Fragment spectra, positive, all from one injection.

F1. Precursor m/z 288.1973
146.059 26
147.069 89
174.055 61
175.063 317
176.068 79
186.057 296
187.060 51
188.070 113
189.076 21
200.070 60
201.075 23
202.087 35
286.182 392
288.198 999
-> Reads as calcium adduct ion (CaC17H30N+). (p = 0.56). Observed at 5.3 min.

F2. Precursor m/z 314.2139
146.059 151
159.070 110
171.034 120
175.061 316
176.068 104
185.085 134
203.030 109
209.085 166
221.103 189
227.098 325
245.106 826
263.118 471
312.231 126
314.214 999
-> Best ion formula, uncertain: C20H28NO2+. This scan alone may not settle the call. Some main peaks are unassigned, so the spectrum may be mixed. Observed at 5.3 min.

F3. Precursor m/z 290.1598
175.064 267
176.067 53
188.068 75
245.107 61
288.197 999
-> Best ion formula, uncertain: C14H20N5O2+. Some main peaks are unassigned, so the spectrum may be mixed. Observed at 5.2 min.

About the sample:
Organism or sample type: Pseudomonas aeruginosa
Mass spectrometer: microTOF LC
Genotype: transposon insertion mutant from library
Strain: PA14
Extract: ethyl acetate/methanol
Study: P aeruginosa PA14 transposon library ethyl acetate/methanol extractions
